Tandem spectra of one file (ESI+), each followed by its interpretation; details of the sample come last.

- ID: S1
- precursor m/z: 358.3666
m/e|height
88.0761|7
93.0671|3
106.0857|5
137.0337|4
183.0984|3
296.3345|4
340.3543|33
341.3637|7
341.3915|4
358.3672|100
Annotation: Best ion formula, uncertain: C22H48NO2+. Retention 7.3 min.
Fragment ions: 88.0761 C4H10NO+; 106.0857 C4H12NO2+; 296.3345 C20H42N+ (loss of C2H6O2); 340.3543 C22H46NO+ (loss of H2O)

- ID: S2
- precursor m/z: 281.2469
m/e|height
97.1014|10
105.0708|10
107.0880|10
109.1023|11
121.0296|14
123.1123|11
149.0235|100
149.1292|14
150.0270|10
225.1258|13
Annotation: Best ion formula, uncertain: C18H33O2+. A better scan would help confirm this. Some main peaks are unassigned, so the spectrum may be mixed. Retention 7.4 min.

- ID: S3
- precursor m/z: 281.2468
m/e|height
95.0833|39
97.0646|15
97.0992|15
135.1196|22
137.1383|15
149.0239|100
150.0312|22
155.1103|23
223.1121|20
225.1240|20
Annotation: Best ion formula, uncertain: C18H33O2+. A better scan would help confirm this. Some main peaks are unassigned, so the spectrum may be mixed. Retention 7.4 min.

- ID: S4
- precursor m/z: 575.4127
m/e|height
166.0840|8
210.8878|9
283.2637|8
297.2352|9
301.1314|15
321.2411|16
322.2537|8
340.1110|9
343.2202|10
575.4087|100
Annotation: Best ion formula, uncertain: C29H60NaO9+. Another ion of the same compound would help confirm this. Retention 7.7 min.

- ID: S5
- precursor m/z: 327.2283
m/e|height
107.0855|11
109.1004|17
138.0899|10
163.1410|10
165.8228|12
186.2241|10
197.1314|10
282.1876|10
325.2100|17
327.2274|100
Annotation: Ion formula C20H32NaO2+; adduct and structure open. Another ion of the same compound would help confirm this. Retention 7.7 min.

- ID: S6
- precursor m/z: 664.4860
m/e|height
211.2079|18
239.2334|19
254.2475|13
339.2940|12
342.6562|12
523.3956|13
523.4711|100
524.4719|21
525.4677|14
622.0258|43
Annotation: Best ion formula, uncertain: C35H71NO8P+. Retention 7.8 min.
Fragment ions: 211.2079 C14H27O+; 254.2475 C16H32NO+; 523.4711 C33H63O4+

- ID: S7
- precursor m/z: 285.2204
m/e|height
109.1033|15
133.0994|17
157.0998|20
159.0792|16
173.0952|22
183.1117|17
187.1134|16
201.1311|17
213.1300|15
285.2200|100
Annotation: Best ion formula, uncertain: C20H29O+. Retention 7.8 min.

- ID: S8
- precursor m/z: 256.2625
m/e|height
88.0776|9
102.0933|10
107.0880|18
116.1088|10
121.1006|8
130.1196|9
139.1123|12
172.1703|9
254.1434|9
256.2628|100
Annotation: Best ion formula, uncertain: C16H34NO+. A better scan would help confirm this. Retention 8.0 min.

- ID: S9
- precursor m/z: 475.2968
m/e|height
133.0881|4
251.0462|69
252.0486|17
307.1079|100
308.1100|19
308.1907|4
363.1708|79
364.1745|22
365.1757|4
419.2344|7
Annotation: [M+H]+ of C28H43O4P; best candidate, uncertain: bis(2,4-ditert-butylphenyl) hydrogen phosphate, CC(C)(C)c1ccc(OP(=O)(O)Oc2ccc(C(C)(C)C)cc2C(C)(C)C)c(C(C)(C)C)c1. Retention 8.1 min.
Ranked candidates for C28H43O4P [M+H]+: 54% bis(2,4-ditert-butylphenyl) hydrogen phosphate, CC(C)(C)c1ccc(OP(=O)(O)Oc2ccc(C(C)(C)C)cc2C(C)(C)C)c(C(C)(C)C)c1; 46% none of these
Fragment ions: 251.0462 C12H12O4P+; 307.1079 C16H20O4P+; 363.1708 C20H28O4P+; 419.2344 C24H36O4P+ (loss of C4H8)

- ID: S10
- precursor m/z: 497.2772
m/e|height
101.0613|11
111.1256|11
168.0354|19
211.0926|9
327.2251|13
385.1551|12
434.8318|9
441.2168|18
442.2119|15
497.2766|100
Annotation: Ion formula C28H43NaO4P+; adduct and structure open. Another ion of the same compound would help confirm this. Retention 8.1 min.

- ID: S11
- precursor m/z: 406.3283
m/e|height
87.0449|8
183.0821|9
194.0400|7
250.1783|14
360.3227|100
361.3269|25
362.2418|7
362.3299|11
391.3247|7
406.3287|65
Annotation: Best ion formula, uncertain: C25H44NO3+. A better scan would help confirm this. Retention 8.7 min.
Fragment ions: 87.0449 C4H7O2+; 183.0821 C13H11O+; 250.1783 C15H24NO2+; 360.3227 C24H42NO+ (loss of CH2O2); 406.3287 C25H44NO3+ (precursor)

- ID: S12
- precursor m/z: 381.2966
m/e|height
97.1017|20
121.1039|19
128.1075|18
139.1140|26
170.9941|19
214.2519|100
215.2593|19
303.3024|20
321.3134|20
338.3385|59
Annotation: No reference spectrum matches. Formula: undetermined. Low-mass fragments fit 97.1017 C7H13+. Retention 8.7 min.

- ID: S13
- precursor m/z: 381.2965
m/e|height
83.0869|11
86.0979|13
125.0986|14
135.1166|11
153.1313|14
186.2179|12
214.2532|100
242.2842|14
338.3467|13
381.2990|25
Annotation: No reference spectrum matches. Formula: undetermined. Low-mass fragments fit 86.0979 C5H12N+, 83.0869 C6H11+. Retention 8.8 min.

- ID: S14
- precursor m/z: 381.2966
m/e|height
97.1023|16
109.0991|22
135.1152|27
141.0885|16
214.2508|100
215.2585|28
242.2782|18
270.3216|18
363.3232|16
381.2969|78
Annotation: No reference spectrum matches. Formula: undetermined. Low-mass fragments fit 97.1023 C7H13+. Retention 8.8 min.

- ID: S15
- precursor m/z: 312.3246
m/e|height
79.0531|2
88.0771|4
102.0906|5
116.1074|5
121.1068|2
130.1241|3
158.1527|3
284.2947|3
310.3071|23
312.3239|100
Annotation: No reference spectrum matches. Candidate ion formulas, none certain: C20H42NO+ 0.70. Top candidate: [M+H]+ of C20H41NO. If C20H42NO+: assigned ions: 284.2947 C18H38NO+, 158.1527 C9H20NO+, 130.1241 C7H16NO+, 116.1074 C6H14NO+, 102.0906 C5H12NO+, 88.0771 C4H10NO+, 79.0531 C6H7+. Mass differences fit C2H4 to 284.2947. Retention 9.2 min.

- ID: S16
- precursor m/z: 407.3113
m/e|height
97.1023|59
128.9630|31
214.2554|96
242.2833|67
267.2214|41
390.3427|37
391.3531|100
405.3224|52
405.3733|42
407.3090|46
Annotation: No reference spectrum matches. Formula: undetermined. Low-mass fragments fit 97.1023 C7H13+. Retention 9.4 min.

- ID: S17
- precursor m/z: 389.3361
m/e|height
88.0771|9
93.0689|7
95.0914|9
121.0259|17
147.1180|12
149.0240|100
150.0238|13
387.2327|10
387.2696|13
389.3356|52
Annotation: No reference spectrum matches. Formula: undetermined. Low-mass fragments fit 88.0771 C4H10NO+. Retention 9.5 min.

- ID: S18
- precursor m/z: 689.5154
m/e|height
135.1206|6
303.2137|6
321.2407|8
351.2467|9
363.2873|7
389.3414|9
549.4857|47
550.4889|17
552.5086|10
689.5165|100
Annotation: Best ion formula, uncertain: C38H74O8P+. Retention 9.6 min.
Ranked candidates for C38H73O8P [M+H]+: 15% CCCCCCC=CCCCCCCCC(=O)OC(COC(=O)CCCCCCCCCCCCCCC)COP(=O)(O)OCCC; 6% CCCCCCCCC=CCCCCCCCC(=O)OC(COC(=O)CCCCCCCCCCCCCCC)COP(=O)(O)OC; 79% none of these
Fragment ions: 321.2407 C20H33O3+; 363.2873 C23H39O3+; 389.3414 C26H45O2+; 689.5165 C38H74O8P+ (precursor)

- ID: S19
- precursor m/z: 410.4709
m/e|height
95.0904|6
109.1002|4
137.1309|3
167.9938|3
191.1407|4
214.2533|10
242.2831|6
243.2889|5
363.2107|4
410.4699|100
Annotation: Best ion formula, uncertain: C28H60N+. Retention 9.6 min.

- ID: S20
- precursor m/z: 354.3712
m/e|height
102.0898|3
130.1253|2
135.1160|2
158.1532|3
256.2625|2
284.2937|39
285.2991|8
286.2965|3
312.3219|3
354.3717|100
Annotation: [M+H]+ of C23H47NO; probably amylamine-C18:0, CCCCCCCCCCCCCCCCCC(=O)NCCCCC or a near isomer. Retention 9.8 min.
Ranked candidates for C23H47NO [M+H]+: 14% amylamine-C18:0, CCCCCCCCCCCCCCCCCC(=O)NCCCCC; 10% N-(3-methylbutyl)octadecanamide, CCCCCCCCCCCCCCCCCC(=O)NCCC(C)C; 76% none of these
Fragment ions: 102.0898 C5H12NO+; 135.1160 C10H15+; 158.1532 C9H20NO+; 256.2625 C16H34NO+ (loss of C7H14); 284.2937 C18H38NO+ (loss of C5H10); 354.3717 C23H48NO+ (precursor)

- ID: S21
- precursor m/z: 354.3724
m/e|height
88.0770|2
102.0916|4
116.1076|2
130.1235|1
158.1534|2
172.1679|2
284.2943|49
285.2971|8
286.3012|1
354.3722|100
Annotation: C23H48NO+; most likely C23H47NO as [M+H]+. No structure assigned. Retention 9.8 min.
Ranked candidates for C23H47NO [M+H]+: 30% amylamine-C18:0, CCCCCCCCCCCCCCCCCC(=O)NCCCCC; 14% N-(3-methylbutyl)octadecanamide, CCCCCCCCCCCCCCCCCC(=O)NCCC(C)C; 5% CCCCCNC(=O)CCCCCCCCCCCCCCC(C)C (in silico); 4% CCCCCCCCCCCCCCCCCC(=O)NCC(C)CC (in silico); 47% none of these
Fragment ions: 88.0770 C4H10NO+; 102.0916 C5H12NO+; 158.1534 C9H20NO+; 284.2943 C18H38NO+ (loss of C5H10); 354.3722 C23H48NO+ (precursor)

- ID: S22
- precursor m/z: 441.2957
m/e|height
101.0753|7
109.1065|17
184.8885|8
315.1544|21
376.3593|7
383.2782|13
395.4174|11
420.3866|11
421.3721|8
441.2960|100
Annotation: Best ion formula, uncertain: C26H42NaO4+. Another ion of the same compound would help confirm this. Retention 9.8 min.

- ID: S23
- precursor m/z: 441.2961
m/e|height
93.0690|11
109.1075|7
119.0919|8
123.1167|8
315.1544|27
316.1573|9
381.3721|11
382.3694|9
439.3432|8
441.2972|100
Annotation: Best ion formula, uncertain: C26H42NaO4+. Another ion of the same compound would help confirm this. Retention 9.8 min.

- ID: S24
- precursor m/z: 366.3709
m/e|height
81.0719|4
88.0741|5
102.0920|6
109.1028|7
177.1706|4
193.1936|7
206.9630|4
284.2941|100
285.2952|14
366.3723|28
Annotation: Best ion formula, uncertain: C24H48NO+. Retention 9.9 min.
Fragment ions: 88.0741 C4H10NO+; 102.0920 C5H12NO+; 109.1028 C8H13+; 193.1936 C14H25+; 284.2941 C18H38NO+ (loss of C6H10); 366.3723 C24H48NO+ (precursor)

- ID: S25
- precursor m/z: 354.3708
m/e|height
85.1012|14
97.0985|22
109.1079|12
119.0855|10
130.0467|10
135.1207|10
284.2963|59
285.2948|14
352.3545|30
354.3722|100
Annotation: Ion formula C23H48NO+; adduct and structure open. A better scan would help confirm this. Retention 10.0 min.

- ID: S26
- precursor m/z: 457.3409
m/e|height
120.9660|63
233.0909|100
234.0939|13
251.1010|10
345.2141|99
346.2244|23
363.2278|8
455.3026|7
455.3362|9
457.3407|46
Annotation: Likely Tris(2-ethylhexyl)phosphate, CCCCC(CC)COP(=O)(OCC(CC)CCCC)OCC(CC)CCCC (C24H51O4P, [M+Na]+). Retention 10.1 min.
Ranked candidates for C24H51O4P [M+Na]+: 81% Tris(2-ethylhexyl)phosphate, CCCCC(CC)COP(=O)(OCC(CC)CCCC)OCC(CC)CCCC; 5% trioctyl phosphate, CCCCCCCCOP(=O)(OCCCCCCCC)OCCCCCCCC; 14% none of these
Fragment ions: 233.0909 C8H19NaO4P+; 345.2141 C16H35NaO4P+; 457.3407 C24H51NaO4P+ (precursor)

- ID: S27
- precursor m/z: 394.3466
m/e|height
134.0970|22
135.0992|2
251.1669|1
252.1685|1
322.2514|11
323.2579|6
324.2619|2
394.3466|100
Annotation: Likely DODPA, CC(C)(C)CC(C)(C)c1ccc(Nc2ccc(C(C)(C)CC(C)(C)C)cc2)cc1 (C28H43N, [M+H]+). Retention 10.1 min.
Ranked candidates for C28H43N [M+H]+: 71% DODPA, CC(C)(C)CC(C)(C)c1ccc(Nc2ccc(C(C)(C)CC(C)(C)C)cc2)cc1; 12% CCCCCC(C)(C)c1ccc(Nc2ccc(C(C)(C)CCCCC)cc2)cc1; 4% CCC(C)(C)C(C)(C)c1ccc(Nc2ccc(C(C)(C)C(C)(C)CC)cc2)cc1; 13% none of these
Fragment ions: 134.0970 C9H12N+; 322.2514 C23H32N+ (loss of C5H12); 394.3466 C28H44N+ (precursor)

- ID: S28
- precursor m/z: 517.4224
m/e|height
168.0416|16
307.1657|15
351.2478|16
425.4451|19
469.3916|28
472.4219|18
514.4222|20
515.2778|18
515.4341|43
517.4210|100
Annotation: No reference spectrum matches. Formula: undetermined. Retention 10.2 min.

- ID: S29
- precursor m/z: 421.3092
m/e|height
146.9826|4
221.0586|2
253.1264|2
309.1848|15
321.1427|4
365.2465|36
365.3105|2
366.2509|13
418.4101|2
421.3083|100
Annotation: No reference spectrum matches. Formula: undetermined. Mass differences fit C4H8 to 365.2465. Retention 10.2 min.

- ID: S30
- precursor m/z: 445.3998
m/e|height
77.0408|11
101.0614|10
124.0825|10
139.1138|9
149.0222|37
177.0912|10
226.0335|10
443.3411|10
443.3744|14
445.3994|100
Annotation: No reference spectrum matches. Formula: undetermined. Low-mass fragments fit 101.0614 C5H9O2+. Retention 10.2 min.

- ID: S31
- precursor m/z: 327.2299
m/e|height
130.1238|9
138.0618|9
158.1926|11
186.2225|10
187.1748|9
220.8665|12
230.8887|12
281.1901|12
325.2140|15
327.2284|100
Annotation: Best ion formula, uncertain: C20H32NaO2+. Another ion of the same compound would help confirm this. Retention 10.3 min.

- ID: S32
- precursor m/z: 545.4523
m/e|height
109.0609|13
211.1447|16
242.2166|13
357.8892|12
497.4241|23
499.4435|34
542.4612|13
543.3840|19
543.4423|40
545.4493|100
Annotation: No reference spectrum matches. Candidate ion formulas, none certain: C30H61N2O6+ 0.31. Mass differences fit CH2O2 to 499.4435. Retention 10.3 min.

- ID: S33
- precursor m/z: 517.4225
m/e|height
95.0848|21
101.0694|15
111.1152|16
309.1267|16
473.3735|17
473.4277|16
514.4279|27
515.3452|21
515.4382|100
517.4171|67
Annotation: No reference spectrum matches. Formula: undetermined. Low-mass fragments fit 111.1152 C8H15+, 101.0694 C4H9N2O+. Retention 10.4 min.

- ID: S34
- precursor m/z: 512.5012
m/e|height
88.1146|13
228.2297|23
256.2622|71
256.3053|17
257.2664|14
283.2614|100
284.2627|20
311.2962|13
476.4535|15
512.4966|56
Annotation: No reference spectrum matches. Candidate ion formulas, none certain: C32H66NO3+ 0.31. Retention 10.6 min.

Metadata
Source given for the study: environmental samples
Acquired on: maXis
Preparation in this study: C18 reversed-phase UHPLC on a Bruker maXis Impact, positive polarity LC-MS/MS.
Material: bacterial isolate
Setting: cave
Project: Cave Bacteria Metabolic Profiling
Repository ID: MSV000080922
